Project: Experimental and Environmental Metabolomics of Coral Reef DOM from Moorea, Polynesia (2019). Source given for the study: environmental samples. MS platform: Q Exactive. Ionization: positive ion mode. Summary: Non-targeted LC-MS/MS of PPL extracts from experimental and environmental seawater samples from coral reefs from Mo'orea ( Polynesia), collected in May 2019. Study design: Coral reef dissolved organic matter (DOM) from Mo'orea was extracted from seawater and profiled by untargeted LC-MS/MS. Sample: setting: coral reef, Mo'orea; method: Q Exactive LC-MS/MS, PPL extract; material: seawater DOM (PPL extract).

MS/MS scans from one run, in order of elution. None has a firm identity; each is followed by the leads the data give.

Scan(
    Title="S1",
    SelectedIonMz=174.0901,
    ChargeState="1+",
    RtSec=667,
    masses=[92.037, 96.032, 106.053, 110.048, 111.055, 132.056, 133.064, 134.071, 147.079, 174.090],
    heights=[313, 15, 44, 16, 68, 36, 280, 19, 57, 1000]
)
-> Losses from the precursor: HCN to 147.079. Low-mass fragments fit 134.071 C7H8N3+, 132.056 C7H6N3+.

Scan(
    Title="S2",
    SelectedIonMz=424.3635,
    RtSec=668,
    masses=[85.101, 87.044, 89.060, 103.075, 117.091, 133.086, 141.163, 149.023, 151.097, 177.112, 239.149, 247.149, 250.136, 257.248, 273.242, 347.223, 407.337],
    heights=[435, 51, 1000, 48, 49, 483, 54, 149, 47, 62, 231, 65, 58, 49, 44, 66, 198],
    annotation=["C6H13+", "C4H7O2+", "", "C5H11O2+", "C6H13O2+", "", "C10H21+", "", "C6H15O4+", "", "C10H23O6+", "", "", "", "", "", "C22H47O6+ loss of NH3"]
)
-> Likely Laureth-5, CCCCCCCCCCCCOCCOCCOCCOCCOCCO or a close isomer (C22H46O6, [M+NH4]+). Confidence 0.79.
Chance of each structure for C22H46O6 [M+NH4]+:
- Laureth-5, CCCCCCCCCCCCOCCOCCOCCOCCOCCO (0.79)
- something else (0.21)

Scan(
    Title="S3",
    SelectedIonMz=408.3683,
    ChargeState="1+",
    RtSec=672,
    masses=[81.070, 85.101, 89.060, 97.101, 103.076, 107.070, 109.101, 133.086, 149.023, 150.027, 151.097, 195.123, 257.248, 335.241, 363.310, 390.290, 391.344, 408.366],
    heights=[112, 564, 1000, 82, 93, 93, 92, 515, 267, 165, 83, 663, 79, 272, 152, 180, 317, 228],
    annotation=["C6H9+", "C6H13+", "", "C7H13+", "C5H11O2+", "C4H11O3+", "C8H13+", "", "", "", "C6H15O4+", "C8H19O5+", "", "", "", "", "", "C22H50NO5+ (precursor)"]
)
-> [M+NH4]+ of C22H46O5; a weak lead is 2-[2-[2-(2-tetradecoxyethoxy)ethoxy]ethoxy]ethanol, CCCCCCCCCCCCCCOCCOCCOCCOCCO or something close to it. Confidence 0.64.
Chance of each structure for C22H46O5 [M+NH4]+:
- 2-[2-[2-(2-tetradecoxyethoxy)ethoxy]ethoxy]ethanol, CCCCCCCCCCCCCCOCCOCCOCCOCCO (0.64)
- something else (0.36)

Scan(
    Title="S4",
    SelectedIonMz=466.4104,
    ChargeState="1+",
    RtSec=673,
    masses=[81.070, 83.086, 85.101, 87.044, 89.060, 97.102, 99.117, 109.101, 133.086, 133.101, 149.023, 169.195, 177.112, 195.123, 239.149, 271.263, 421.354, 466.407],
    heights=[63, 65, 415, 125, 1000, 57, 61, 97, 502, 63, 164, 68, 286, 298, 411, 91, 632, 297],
    annotation=["C6H9+", "C6H11+", "C6H13+", "C4H7O2+", "", "C7H13+", "C7H15+", "C8H13+", "", "", "", "C12H25+", "", "C8H19O5+", "C10H23O6+", "", "C23H49O6+ loss of C2H7N", "C25H56NO6+ (precursor)"]
)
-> [M+NH4]+ of C25H52O6; a weak lead is CCCCCCCCCCCCCCCOCCOCCOCCOCCOCCO or something close to it. Confidence 0.52.
Chance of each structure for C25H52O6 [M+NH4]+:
- CCCCCCCCCCCCCCCOCCOCCOCCOCCOCCO (0.22)
- something else (0.78)

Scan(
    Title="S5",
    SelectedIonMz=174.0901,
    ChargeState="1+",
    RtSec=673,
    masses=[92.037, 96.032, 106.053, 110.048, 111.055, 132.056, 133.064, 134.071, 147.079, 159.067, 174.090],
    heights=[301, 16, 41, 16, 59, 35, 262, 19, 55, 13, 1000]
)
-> Losses from the precursor: HCN to 147.079. Low-mass fragments fit 134.071 C7H8N3+, 132.056 C7H6N3+.

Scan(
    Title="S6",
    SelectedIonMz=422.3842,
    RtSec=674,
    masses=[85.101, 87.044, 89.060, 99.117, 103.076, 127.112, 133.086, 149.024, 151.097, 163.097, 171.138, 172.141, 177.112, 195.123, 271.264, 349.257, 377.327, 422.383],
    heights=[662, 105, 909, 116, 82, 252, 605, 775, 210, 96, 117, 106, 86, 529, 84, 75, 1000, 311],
    annotation=["C6H13+", "C4H7O2+", "", "C7H15+", "C5H11O2+", "C8H15O+", "", "", "C6H15O4+", "C7H15O4+", "C10H19O2+", "", "", "C8H19O5+", "", "", "C21H45O5+ loss of C2H7N", "C23H52NO5+ (precursor)"]
)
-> Ion formula probably C23H52NO5+. Confidence 0.59.
Chance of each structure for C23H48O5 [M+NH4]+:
- 2-[2-[2-(2-pentadecoxyethoxy)ethoxy]ethoxy]ethanol, CCCCCCCCCCCCCCCOCCOCCOCCOCCO (0.34)
- something else (0.66)

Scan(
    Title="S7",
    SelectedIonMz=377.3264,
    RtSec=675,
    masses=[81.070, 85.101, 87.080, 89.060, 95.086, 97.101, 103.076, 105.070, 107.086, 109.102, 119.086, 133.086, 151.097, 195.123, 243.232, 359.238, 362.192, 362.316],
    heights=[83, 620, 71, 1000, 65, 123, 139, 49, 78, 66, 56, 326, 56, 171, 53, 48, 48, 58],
    annotation=["C6H9+", "C6H13+", "C5H11O+", "", "C7H11+", "C7H13+", "C5H11O2+", "C8H9+", "C8H11+", "C8H13+", "C9H11+", "", "C6H15O4+", "C8H19O5+", "C15H31O2+", "", "", ""]
)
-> [M+H]+ of C21H44O5; a weak lead is 2-[2-[2-(2-tridecoxyethoxy)ethoxy]ethoxy]ethanol, CCCCCCCCCCCCCOCCOCCOCCOCCO or something close to it. Confidence 0.59.
Chance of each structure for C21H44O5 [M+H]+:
- 2-[2-[2-(2-tridecoxyethoxy)ethoxy]ethoxy]ethanol, CCCCCCCCCCCCCOCCOCCOCCOCCO (0.59)
- something else (0.41)

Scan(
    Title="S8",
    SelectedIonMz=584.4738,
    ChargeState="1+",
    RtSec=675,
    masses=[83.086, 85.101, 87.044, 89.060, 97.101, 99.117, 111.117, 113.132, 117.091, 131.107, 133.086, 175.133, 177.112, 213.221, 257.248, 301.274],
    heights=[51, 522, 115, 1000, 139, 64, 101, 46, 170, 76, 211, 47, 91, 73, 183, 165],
    annotation=["C6H11+", "C6H13+", "C4H7O2+", "C4H9O2+", "C7H13+", "C7H15+", "C8H15+", "C8H17+", "C6H13O2+", "C7H15O2+", "", "C9H19O3+", "C8H17O4+", "C14H29O+", "C16H33O2+", "C18H37O3+"]
)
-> [M+NH4]+ of C30H62O9; a weak lead is CCCCCCCCOCCOCCOCCOCCOCCOCCOCCOCCOCCCCCC or something close to it. Confidence 0.52.

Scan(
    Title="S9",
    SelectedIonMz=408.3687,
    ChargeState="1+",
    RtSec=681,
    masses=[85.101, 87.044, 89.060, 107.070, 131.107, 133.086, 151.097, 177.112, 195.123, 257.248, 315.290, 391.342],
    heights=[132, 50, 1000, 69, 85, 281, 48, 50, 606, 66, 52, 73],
    annotation=["C6H13+", "C4H7O2+", "", "C4H11O3+", "C7H15O2+", "", "C6H15O4+", "", "C8H19O5+", "", "C19H39O3+ loss of C3H11NO2", "C22H47O5+ loss of NH3"]
)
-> [M+NH4]+ of C22H46O5; a weak lead is 2-[2-[2-(2-tetradecoxyethoxy)ethoxy]ethoxy]ethanol, CCCCCCCCCCCCCCOCCOCCOCCOCCO or something close to it. Confidence 0.63.
Chance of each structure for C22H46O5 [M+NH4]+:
- 2-[2-[2-(2-tetradecoxyethoxy)ethoxy]ethoxy]ethanol, CCCCCCCCCCCCCCOCCOCCOCCOCCO (0.63)
- something else (0.37)

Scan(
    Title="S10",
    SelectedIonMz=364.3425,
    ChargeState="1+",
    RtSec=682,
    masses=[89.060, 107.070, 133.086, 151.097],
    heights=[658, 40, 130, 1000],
    annotation=["", "C4H11O3+", "", "C6H15O4+"]
)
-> [M+NH4]+ of C20H42O4; a weak lead is 2-[2-(2-tetradecoxyethoxy)ethoxy]ethanol, CCCCCCCCCCCCCCOCCOCCOCCO or something close to it. Confidence 0.60.
Chance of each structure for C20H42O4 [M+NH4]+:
- 2-[2-(2-tetradecoxyethoxy)ethoxy]ethanol, CCCCCCCCCCCCCCOCCOCCOCCO (0.60)
- something else (0.40)

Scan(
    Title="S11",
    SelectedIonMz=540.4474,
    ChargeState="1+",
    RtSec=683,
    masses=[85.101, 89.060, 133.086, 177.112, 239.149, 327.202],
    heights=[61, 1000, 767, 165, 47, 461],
    annotation=["C6H13+", "", "", "", "C10H23O6+", "C14H31O8+"]
)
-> [M+NH4]+ of C28H58O8; a weak lead is CCCCCCCCCCCCCCOCCOCCOCCOCCOCCOCCOCCO or something close to it. Confidence 0.61.
Chance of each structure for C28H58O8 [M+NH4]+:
- CCCCCCCCCCCCCCOCCOCCOCCOCCOCCOCCOCCO (0.61)
- something else (0.39)

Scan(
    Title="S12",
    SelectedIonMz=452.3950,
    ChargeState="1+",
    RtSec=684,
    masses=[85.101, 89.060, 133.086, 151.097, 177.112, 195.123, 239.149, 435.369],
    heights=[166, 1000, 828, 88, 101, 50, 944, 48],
    annotation=["C6H13+", "", "", "C6H15O4+", "", "C8H19O5+", "C10H23O6+", "C24H51O6+ loss of NH3"]
)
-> Likely CCCCCCCCCCCCCCOCCOCCOCCOCCOCCO or a close isomer (C24H50O6, [M+NH4]+). Confidence 0.74.
Chance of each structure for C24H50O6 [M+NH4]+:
- CCCCCCCCCCCCCCOCCOCCOCCOCCOCCO (0.74)
- something else (0.26)

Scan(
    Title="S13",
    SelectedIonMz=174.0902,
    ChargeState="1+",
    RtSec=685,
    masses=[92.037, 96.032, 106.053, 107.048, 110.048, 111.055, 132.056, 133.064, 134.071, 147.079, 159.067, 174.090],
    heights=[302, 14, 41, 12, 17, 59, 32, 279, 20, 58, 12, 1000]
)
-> Losses from the precursor: HCN to 147.079. Low-mass fragments fit 134.071 C7H8N3+, 132.056 C7H6N3+.

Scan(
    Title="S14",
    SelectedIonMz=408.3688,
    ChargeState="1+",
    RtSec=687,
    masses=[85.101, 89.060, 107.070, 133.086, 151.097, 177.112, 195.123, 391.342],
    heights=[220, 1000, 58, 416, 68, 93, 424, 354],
    annotation=["C6H13+", "", "C4H11O3+", "", "C6H15O4+", "", "C8H19O5+", "C22H47O5+ loss of NH3"]
)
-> [M+NH4]+ of C22H46O5; a weak lead is 2-[2-[2-(2-tetradecoxyethoxy)ethoxy]ethoxy]ethanol, CCCCCCCCCCCCCCOCCOCCOCCOCCO or something close to it. Confidence 0.69.
Chance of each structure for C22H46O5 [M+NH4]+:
- 2-[2-[2-(2-tetradecoxyethoxy)ethoxy]ethoxy]ethanol, CCCCCCCCCCCCCCOCCOCCOCCOCCO (0.69)
- something else (0.31)

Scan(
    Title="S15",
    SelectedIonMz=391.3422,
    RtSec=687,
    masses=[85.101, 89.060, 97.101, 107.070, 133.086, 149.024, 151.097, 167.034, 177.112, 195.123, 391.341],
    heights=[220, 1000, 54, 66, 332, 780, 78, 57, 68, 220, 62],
    annotation=["C6H13+", "", "C7H13+", "C4H11O3+", "", "", "C6H15O4+", "", "", "C8H19O5+", "C22H47O5+ (precursor)"]
)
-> Likely 2-[2-[2-(2-tetradecoxyethoxy)ethoxy]ethoxy]ethanol, CCCCCCCCCCCCCCOCCOCCOCCOCCO or a close isomer (C22H46O5, [M+H]+). Confidence 0.71.
Chance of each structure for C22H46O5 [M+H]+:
- 2-[2-[2-(2-tetradecoxyethoxy)ethoxy]ethoxy]ethanol, CCCCCCCCCCCCCCOCCOCCOCCOCCO (0.71)
- something else (0.29)

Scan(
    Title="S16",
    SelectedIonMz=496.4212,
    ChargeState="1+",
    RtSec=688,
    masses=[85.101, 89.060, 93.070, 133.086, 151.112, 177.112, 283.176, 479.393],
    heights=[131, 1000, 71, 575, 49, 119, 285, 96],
    annotation=["C6H13+", "", "C7H9+", "", "C10H15O+", "", "C12H27O7+", ""]
)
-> Likely formula C26H54O7 ([M+NH4]+, ion C26H58NO7+). Confidence 0.89.
Chance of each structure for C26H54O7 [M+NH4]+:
- 3,6,9,12,15,18-Hexaoxadotriacontan-1-ol, CCCCCCCCCCCCCCOCCOCCOCCOCCOCCOCCO (0.30)
- CCCCCCCCCCCCC(C)OCCOCCOCCOCCOCCOCCO (in silico) (0.07)
- something else (0.63)

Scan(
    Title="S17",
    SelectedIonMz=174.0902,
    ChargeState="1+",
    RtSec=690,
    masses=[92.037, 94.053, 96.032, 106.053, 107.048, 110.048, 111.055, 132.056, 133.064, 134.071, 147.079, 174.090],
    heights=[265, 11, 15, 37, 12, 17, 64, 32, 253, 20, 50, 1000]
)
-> Losses from the precursor: HCN to 147.079. Low-mass fragments fit 134.071 C7H8N3+, 132.056 C7H6N3+.

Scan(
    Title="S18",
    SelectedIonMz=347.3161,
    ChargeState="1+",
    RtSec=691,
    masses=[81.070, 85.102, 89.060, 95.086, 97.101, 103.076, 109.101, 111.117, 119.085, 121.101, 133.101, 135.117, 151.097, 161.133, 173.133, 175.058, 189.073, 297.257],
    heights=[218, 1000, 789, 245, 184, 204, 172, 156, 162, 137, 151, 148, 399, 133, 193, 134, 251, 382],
    annotation=["C6H9+", "C6H13+", "", "C7H11+", "C7H13+", "C5H11O2+", "C8H13+", "C8H15+", "C9H11+", "C9H13+", "", "C10H15+", "C6H15O4+", "C12H17+", "", "", "", ""]
)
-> Ion formula probably C20H43O4+. Confidence 0.57.
Chance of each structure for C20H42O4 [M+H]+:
- 2-[2-(2-tetradecoxyethoxy)ethoxy]ethanol, CCCCCCCCCCCCCCOCCOCCOCCO (0.08)
- icosane-1,2,3,4-tetrol, CCCCCCCCCCCCCCCCC(O)C(O)C(O)CO (0.04)
- 4-propyl-4-propylperoxyperoxytetradecane, CCCCCCCCCCC(CCC)(CCC)OOOOCCC (0.03)
- something else (0.85)

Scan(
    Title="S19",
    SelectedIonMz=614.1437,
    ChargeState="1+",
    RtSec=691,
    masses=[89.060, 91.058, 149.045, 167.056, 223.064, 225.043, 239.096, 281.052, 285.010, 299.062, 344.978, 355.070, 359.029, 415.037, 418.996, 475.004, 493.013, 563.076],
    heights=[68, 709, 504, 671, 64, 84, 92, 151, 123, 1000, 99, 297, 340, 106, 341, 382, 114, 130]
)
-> Low-mass fragments fit 149.045 C5H9O5+, 89.060 C4H9O2+.

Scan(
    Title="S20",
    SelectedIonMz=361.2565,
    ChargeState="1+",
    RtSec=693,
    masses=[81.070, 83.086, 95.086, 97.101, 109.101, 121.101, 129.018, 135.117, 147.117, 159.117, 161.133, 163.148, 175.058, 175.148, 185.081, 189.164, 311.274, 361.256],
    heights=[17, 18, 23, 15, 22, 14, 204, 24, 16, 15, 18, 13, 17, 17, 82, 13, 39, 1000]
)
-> Low-mass fragments fit 163.148 C12H19+, 161.133 C12H17+, 159.117 C12H15+, 147.117 C11H15+, 135.117 C10H15+, 129.018 C5H5O4+, 121.101 C9H13+, 109.101 C8H13+, 97.101 C7H13+, 95.086 C7H11+, 83.086 C6H11+, 81.070 C6H9+.

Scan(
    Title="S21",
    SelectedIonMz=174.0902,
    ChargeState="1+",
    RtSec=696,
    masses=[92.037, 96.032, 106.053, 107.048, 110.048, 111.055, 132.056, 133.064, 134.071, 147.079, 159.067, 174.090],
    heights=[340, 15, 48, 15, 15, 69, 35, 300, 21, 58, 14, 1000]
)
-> Losses from the precursor: HCN to 147.079. Low-mass fragments fit 134.071 C7H8N3+, 132.056 C7H6N3+.

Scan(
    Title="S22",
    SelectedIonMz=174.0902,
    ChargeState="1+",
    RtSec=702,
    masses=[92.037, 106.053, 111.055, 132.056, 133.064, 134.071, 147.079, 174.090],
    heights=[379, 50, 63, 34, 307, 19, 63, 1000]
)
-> Losses from the precursor: HCN to 147.079. Low-mass fragments fit 134.071 C7H8N3+, 132.056 C7H6N3+.

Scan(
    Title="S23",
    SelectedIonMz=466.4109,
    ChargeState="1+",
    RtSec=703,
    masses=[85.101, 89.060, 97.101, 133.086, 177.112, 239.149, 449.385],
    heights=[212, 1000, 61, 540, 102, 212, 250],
    annotation=["C6H13+", "", "C7H13+", "", "", "C10H23O6+", "C25H53O6+ loss of NH3"]
)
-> [M+NH4]+ of C25H52O6; a weak lead is CCCCCCCCCCCCCCCOCCOCCOCCOCCOCCO or something close to it. Confidence 0.54.
Chance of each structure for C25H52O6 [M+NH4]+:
- CCCCCCCCCCCCCCCOCCOCCOCCOCCOCCO (0.54)
- something else (0.46)

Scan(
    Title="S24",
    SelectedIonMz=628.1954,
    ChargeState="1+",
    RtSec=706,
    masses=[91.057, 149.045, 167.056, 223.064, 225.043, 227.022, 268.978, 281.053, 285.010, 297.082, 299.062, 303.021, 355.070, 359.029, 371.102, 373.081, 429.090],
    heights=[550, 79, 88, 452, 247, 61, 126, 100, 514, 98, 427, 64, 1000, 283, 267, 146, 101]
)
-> Likely siloxane background ion. Confidence 0.95.

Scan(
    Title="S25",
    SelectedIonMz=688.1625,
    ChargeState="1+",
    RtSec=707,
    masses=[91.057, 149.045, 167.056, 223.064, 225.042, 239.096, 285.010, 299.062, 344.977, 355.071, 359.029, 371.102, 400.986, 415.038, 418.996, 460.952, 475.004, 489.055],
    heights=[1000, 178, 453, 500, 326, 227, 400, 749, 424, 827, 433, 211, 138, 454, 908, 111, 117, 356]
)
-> Likely siloxane background ion. Confidence 0.95.
